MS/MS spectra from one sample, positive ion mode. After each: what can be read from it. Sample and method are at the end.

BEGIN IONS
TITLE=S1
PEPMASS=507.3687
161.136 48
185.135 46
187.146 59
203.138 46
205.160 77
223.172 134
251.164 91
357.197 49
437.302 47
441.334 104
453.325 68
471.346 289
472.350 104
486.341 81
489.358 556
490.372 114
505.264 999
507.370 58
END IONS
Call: Ion formula probably C30H51O6+. Much of the strong signal is not assigned to this ion. tR 3.7 min.

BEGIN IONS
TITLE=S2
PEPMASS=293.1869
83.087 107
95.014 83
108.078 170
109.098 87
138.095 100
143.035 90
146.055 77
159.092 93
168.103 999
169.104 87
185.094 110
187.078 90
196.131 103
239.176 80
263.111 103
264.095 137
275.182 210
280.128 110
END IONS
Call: Ion formula probably C16H25N2O3+. Confidence 0.57. tR 3.9 min.
Peak formulas, by exact mass: 83.087 = C6H11+; 159.092 = C10H11N2+; 168.103 = C9H14NO2+; 239.176 = C13H23N2O2+

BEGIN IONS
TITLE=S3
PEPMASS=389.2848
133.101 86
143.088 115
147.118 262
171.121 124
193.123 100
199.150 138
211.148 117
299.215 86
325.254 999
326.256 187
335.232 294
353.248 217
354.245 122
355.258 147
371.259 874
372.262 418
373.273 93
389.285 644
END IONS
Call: Low-mass fragments fit 147.118 C11H15+, 133.101 C10H13+. No confident formula. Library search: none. tR 4.8 min.

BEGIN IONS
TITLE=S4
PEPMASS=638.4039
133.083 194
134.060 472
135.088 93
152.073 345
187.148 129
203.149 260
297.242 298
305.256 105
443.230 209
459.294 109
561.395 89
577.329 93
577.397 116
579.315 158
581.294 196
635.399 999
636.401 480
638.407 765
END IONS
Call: Ion formula probably C38H56NO7+. This scan alone may not settle the call. tR 6.0 min.

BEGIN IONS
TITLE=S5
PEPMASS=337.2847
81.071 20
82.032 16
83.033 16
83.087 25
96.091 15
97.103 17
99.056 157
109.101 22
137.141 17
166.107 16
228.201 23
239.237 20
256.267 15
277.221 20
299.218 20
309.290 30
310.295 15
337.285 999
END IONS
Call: Ion formula probably C20H37N2O2+. Confidence 0.63. tR 6.4 min.
Peak formulas, by exact mass: 99.056 = C4H7N2O+; 109.101 = C8H13+; 239.237 = C16H31O+; 309.290 = C19H37N2O+; 337.285 = C20H37N2O2+ (precursor)

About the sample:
Source: Homo sapiens
Acquired on: maXis impact HD
This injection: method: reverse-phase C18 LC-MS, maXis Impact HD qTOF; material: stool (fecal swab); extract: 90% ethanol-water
Project: American Gut Phase 1 - Metabolomics
Tags: human, stool, fecal, metabolome
